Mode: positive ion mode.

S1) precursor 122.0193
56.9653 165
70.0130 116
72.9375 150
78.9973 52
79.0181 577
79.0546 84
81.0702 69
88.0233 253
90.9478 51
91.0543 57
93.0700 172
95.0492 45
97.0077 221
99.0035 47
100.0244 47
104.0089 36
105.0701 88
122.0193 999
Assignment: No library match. Formula: undetermined. Eluted at 3.6 min.

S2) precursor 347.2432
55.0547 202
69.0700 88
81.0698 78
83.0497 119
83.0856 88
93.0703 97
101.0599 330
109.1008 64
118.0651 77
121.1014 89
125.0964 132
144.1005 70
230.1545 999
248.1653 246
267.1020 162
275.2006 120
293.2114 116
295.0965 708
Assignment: Tentative composition C18H35O6+. Some main peaks are unassigned, so the spectrum may be mixed. Eluted at 3.5 min.

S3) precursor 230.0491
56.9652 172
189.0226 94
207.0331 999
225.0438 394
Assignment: Likely siloxane background ion. Estimated probability 0.95. Eluted at 3.6 min.

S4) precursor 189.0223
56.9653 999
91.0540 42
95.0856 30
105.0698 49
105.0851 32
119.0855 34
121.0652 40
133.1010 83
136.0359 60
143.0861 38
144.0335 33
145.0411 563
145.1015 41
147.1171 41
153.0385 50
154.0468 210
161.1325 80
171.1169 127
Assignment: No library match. Formula: undetermined. Eluted at 3.6 min.

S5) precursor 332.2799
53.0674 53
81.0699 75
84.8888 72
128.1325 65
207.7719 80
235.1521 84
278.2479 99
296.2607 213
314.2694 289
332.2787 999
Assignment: The ion is C18H38NO4+. This scan alone may not settle the call. Eluted at 3.3 min.

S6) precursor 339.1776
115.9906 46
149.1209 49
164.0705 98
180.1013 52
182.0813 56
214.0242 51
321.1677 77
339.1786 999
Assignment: Tentative composition C16H28NaO6+. This scan alone may not settle the call. Eluted at 3.4 min.

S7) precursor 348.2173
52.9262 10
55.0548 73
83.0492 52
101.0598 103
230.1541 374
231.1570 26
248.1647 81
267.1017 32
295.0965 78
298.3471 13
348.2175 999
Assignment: Tentative composition C20H30NO4+. Estimated probability 0.89. Eluted at 3.5 min.
Fragment ions: 55.0548 C4H7+; 83.0492 C5H7O+; 101.0598 C5H9O2+; 230.1541 C15H20NO+; 248.1647 C15H22NO2+; 348.2175 C20H30NO4+ (precursor)
Possible structures for C20H30NO4 [M]+ (probability): O=C(O)CCCCCCCC=Cc1cccc[n+]1CCCCC(=O)O (in silico), p=0.13; O=C(O)CCCCCCCC=Cc1ccc[n+](CCCCC(=O)O)c1 (in silico), p=0.04; other, p=0.83

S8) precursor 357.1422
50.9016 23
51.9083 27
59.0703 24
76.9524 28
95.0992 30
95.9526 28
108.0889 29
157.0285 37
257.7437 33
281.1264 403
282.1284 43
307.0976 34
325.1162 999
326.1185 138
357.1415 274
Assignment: C17H22N2NaO5+; most likely C17H22N2O5 as [M+Na]+. No structure assigned. Another ion of the same compound would help confirm this. Estimated probability 0.86. Eluted at 3.6 min.
Fragment ions: 281.1264 C15H18N2NaO2+ loss of C2H4O3; 325.1162 C16H18N2NaO4+ loss of CH4O; 357.1415 C17H22N2NaO5+ (precursor)

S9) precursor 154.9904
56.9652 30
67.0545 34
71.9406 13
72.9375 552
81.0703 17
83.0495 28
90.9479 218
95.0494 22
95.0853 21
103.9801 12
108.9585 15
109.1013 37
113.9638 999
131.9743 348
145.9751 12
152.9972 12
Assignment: Likely inorganic or metal-containing ion. Estimated probability 0.80. Eluted at 3.5 min.

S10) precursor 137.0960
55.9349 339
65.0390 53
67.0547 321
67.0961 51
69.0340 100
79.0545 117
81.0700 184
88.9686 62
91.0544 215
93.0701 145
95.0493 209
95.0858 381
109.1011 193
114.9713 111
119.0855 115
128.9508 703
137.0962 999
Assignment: The ion is C9H13O+. Estimated probability 1.00. Eluted at 3.5 min.
Fragment ions: 65.0390 C5H5+ loss of C4H8O; 67.0547 C5H7+ loss of C4H6O; 69.0340 C4H5O+ loss of C5H8; 79.0545 C6H7+ loss of C3H6O; 81.0700 C6H9+ loss of C3H4O; 91.0544 C7H7+ loss of C2H6O; 93.0701 C7H9+ loss of C2H4O; 95.0493 C6H7O+ loss of C3H6; 95.0858 C7H11+ loss of C2H2O; 109.1011 C8H13+ loss of CO; 119.0855 C9H11+ loss of H2O; 137.0962 C9H13O+ (precursor)

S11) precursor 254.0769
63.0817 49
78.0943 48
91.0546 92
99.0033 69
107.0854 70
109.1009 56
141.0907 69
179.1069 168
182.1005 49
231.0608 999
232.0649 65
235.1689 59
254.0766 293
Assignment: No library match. Formula: undetermined. Low-mass fragments fit 107.0854 C8H11+. Eluted at 3.6 min.

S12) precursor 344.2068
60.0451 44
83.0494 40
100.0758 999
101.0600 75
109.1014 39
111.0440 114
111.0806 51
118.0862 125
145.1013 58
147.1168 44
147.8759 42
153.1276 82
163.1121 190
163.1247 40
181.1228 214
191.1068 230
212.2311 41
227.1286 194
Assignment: C17H30NO6+; most likely C17H29NO6 as [M+H]+. No structure assigned. Estimated probability 0.73. Eluted at 3.4 min.
Fragment ions: 60.0451 C2H6NO+; 100.0758 C5H10NO+; 101.0600 C5H9O2+; 111.0440 C6H7O2+; 111.0806 C7H11O+; 118.0862 C5H12NO2+; 145.1013 C11H13+; 147.1168 C11H15+; 153.1276 C10H17O+; 163.1121 C11H15O+; 181.1228 C11H17O2+; 227.1286 C12H19O4+

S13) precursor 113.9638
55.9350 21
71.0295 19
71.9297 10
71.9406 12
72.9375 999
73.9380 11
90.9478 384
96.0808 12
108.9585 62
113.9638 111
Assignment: Likely iron adduct ion: FeC2H4NO+. Estimated probability 0.97. Eluted at 3.5 min.

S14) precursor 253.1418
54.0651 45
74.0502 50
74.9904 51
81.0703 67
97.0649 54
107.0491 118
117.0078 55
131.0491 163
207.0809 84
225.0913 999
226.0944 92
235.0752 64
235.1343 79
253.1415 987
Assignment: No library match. Formula: undetermined. Low-mass fragments fit 107.0491 C7H7O+, 97.0649 C6H9O+, 81.0703 C6H9+. Eluted at 3.3 min.

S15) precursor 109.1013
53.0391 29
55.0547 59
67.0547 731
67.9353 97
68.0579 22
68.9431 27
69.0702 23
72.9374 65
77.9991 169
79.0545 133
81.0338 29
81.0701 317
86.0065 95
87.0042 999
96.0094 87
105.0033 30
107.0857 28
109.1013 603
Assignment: The ion is C8H13+. Estimated probability 1.00. Eluted at 3.5 min.
Fragment ions: 55.0547 C4H7+ loss of C4H6; 67.0547 C5H7+ loss of C3H6; 79.0545 C6H7+ loss of C2H6; 81.0701 C6H9+ loss of C2H4; 109.1013 C8H13+ (precursor)

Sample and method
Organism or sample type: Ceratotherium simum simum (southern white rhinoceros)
Acquired on: Q Exactive
Method: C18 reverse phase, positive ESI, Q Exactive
Extract: methanol-water (1:1)
Material: feces
Health: healthy
Latitude and longitude as deposited: 32.88 N, 117.23 W
Setting: zoo
Sex: female
Data set: SD Zoo - Rhino fecal samples 2019
